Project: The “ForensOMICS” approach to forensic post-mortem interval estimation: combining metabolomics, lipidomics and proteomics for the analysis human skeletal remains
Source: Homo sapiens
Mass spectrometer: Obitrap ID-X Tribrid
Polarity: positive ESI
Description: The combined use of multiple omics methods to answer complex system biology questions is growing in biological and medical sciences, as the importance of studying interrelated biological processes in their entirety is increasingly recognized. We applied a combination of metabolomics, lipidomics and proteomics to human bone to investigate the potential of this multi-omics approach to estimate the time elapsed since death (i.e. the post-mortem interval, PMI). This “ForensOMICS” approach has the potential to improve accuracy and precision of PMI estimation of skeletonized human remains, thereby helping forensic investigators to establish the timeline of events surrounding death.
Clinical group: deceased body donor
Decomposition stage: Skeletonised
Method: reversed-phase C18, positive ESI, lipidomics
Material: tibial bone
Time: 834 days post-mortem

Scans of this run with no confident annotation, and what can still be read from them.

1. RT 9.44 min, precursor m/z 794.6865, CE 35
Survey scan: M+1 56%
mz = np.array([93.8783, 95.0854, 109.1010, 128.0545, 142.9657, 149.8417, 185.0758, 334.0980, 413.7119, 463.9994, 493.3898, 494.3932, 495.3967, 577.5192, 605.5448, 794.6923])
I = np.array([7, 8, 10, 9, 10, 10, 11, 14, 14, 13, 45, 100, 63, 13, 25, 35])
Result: Ion formula probably C48H92NO7+.

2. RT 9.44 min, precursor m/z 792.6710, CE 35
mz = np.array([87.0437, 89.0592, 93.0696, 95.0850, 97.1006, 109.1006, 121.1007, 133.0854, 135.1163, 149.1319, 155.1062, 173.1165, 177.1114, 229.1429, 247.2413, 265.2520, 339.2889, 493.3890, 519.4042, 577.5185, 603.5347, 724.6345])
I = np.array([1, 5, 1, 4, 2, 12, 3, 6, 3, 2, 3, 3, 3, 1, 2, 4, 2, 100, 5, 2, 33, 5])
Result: Likely formula C48H86O7 ([M+NH4]+, ion C48H90NO7+). Likely class: Glycerolipids. The spectrum may be mixed.
Peaks:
  95.0850 C7H11+
  109.1006 C8H13+
  265.2520 C18H33O+
  493.3890 C30H53O5+
  519.4042 C32H55O5+
  603.5347 C39H71O4+

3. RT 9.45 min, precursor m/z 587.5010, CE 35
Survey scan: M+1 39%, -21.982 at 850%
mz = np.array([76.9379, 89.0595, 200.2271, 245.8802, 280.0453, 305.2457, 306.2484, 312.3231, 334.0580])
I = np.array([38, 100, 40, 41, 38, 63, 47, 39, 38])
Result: Ion formula probably C36H68NaO4+. This scan alone may not settle the call. Some main peaks are unassigned, so the spectrum may be mixed.

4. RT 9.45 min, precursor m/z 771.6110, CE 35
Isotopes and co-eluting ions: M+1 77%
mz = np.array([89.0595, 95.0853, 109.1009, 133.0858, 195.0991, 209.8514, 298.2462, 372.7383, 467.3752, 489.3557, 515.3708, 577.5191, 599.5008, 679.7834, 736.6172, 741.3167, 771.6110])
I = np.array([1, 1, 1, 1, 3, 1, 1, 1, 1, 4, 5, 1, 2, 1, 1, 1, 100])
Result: Ion formula probably C46H84NaO7+.
Peaks:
  95.0853 C7H11+
  109.1009 C8H13+
  195.0991 C9H16NaO3+
  515.3708 C30H52NaO5+
  577.5191 C37H69O4+
  771.6110 precursor

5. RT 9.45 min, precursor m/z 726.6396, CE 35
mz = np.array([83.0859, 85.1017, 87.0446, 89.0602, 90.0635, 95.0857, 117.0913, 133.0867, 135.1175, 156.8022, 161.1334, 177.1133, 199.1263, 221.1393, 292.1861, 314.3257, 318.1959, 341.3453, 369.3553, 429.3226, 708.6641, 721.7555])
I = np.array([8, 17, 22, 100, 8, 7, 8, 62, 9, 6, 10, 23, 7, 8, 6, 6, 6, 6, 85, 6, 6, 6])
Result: Small ions: 117.0913 C6H13O2+, 95.0857 C7H11+, 89.0602 C4H9O2+, 87.0446 C4H7O2+, 85.1017 C6H13+, 83.0859 C6H11+. The spectrum may be mixed.

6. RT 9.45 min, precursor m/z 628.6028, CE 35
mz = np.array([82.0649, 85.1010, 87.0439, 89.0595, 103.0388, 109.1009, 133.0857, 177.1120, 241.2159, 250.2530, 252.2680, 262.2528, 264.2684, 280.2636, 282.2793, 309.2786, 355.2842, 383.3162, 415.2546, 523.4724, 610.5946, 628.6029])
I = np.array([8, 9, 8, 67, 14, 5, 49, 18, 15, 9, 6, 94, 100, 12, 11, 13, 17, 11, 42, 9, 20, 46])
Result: Likely formula C42H79NO3 ([M+H-H2O]+, ion C42H78NO2+). This scan alone may not settle the call. The spectrum may be mixed.
Peaks:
  82.0649 C5H8N+
  85.1010 C6H13+
  87.0439 C4H7O2+
  109.1009 C8H13+
  241.2159 C15H29O2+
  250.2530 C17H32N+
  252.2680 C17H34N+
  262.2528 C18H32N+
  264.2684 C18H34N+
  280.2636 C18H34NO+
  282.2793 C18H36NO+
  309.2786 C20H37O2+
  628.6029 precursor

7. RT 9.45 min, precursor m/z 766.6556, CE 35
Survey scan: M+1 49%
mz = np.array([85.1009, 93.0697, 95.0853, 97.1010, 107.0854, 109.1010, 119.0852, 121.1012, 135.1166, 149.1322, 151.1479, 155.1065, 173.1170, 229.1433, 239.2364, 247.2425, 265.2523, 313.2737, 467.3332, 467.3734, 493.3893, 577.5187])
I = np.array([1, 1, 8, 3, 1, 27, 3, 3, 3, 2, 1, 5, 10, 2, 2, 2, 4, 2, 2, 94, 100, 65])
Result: Ion formula probably C46H88NO7+.
Peaks:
  95.0853 C7H11+
  109.1010 C8H13+
  155.1065 C9H15O2+
  173.1170 C9H17O3+
  467.3734 C28H51O5+
  493.3893 C30H53O5+
  577.5187 C37H69O4+

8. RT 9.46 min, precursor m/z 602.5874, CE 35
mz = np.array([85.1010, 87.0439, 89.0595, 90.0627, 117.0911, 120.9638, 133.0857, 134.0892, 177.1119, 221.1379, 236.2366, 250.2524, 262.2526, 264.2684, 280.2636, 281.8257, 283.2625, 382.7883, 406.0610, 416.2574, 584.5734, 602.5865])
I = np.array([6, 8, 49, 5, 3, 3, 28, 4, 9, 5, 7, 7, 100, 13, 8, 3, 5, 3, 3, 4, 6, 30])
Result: A weak lead: Cer 40:2;O2, C40H77NO3, [M+H-H2O]+. The spectrum may be mixed.
Peaks:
  85.1010 C6H13+
  87.0439 C4H7O2+
  236.2366 C16H30N+
  250.2524 C17H32N+
  262.2526 C18H32N+
  264.2684 C18H34N+
  280.2636 C18H34NO+
  283.2625 C18H35O2+
  584.5734 C40H74NO+ (loss of H2O)
  602.5865 precursor

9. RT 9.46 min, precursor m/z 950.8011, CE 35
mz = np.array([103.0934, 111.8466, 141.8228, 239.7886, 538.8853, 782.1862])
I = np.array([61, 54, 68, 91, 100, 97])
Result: Ion formula probably C57H108NO9+. This scan alone may not settle the call. Some main peaks are unassigned, so the spectrum may be mixed.

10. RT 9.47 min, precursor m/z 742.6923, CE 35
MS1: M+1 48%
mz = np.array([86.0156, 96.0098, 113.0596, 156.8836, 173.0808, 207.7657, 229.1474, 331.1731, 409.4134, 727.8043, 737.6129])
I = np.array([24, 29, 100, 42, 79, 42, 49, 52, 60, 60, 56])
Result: Small ions: 173.0808 C8H13O4+, 113.0596 C6H9O2+.

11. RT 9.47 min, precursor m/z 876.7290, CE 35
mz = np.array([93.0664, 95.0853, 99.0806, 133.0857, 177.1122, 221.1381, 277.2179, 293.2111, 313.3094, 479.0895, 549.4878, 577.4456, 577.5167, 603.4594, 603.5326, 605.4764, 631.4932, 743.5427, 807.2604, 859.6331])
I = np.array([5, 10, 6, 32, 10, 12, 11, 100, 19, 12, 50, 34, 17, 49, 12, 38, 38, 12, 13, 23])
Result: Ion formula probably C53H98NO8+. The spectrum may be mixed.
Peaks:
  95.0853 C7H11+
  99.0806 C6H11O+
  293.2111 C18H29O3+
  313.3094 C20H41O2+
  549.4878 C35H65O4+
  577.4456 C35H61O6+
  577.5167 C37H69O4+
  603.4594 C37H63O6+
  603.5326 C39H71O4+
  605.4764 C37H65O6+
  631.4932 C39H67O6+

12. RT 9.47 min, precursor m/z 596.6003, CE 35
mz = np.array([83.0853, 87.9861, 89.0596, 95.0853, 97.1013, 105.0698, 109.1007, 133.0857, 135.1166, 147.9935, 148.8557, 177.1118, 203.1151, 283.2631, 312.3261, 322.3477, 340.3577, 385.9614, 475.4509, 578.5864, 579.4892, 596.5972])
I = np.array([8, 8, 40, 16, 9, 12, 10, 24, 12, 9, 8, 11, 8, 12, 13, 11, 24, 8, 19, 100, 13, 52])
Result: Likely formula C38H77NO3 ([M+H]+, ion C38H78NO3+). This scan alone may not settle the call.
Peaks:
  83.0853 C6H11+
  95.0853 C7H11+
  97.1013 C7H13+
  105.0698 C8H9+
  109.1007 C8H13+
  135.1166 C10H15+
  283.2631 C18H35O2+
  312.3261 C20H42NO+
  322.3477 C22H44N+
  340.3577 C22H46NO+
  578.5864 C38H76NO2+ (loss of H2O)
  596.5972 precursor

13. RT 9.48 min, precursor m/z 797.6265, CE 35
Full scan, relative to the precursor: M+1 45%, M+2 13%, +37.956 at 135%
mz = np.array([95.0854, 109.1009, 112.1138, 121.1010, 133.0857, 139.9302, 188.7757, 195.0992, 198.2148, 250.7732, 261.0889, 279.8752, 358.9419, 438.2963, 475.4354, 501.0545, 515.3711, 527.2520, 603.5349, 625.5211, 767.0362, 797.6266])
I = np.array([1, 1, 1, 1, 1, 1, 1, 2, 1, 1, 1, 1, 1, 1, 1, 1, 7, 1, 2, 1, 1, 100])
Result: Ion formula probably C48H86NaO7+.
Peaks:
  95.0854 C7H11+
  109.1009 C8H13+
  121.1010 C9H13+
  195.0992 C9H16NaO3+
  475.4354 C28H59O5+
  603.5349 C39H71O4+
  797.6266 precursor

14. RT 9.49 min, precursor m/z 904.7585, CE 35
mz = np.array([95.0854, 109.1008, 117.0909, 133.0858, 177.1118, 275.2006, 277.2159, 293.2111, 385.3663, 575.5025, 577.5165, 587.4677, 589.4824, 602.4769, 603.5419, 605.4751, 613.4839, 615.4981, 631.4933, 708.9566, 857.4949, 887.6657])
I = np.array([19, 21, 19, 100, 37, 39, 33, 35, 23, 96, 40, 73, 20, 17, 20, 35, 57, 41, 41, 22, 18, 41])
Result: Ion formula probably C55H102NO8+. Likely class: Glycerolipids. This scan alone may not settle the call. The spectrum may be mixed.
Peaks:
  95.0854 C7H11+
  109.1008 C8H13+
  117.0909 C6H13O2+
  275.2006 C18H27O2+
  277.2159 C18H29O2+
  293.2111 C18H29O3+
  385.3663 C24H49O3+
  575.5025 C37H67O4+
  577.5165 C37H69O4+
  587.4677 C37H63O5+
  589.4824 C37H65O5+
  602.4769 C37H64NO5+
  605.4751 C37H65O6+
  615.4981 C39H67O5+
  631.4933 C39H67O6+

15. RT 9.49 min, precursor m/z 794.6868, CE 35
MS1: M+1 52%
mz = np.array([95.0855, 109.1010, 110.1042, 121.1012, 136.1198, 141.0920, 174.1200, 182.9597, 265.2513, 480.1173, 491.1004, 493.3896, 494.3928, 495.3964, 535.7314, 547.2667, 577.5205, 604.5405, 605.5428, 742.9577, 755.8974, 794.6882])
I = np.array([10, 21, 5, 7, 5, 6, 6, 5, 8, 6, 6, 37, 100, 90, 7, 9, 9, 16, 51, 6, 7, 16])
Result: Ion formula probably C48H92NO7+.
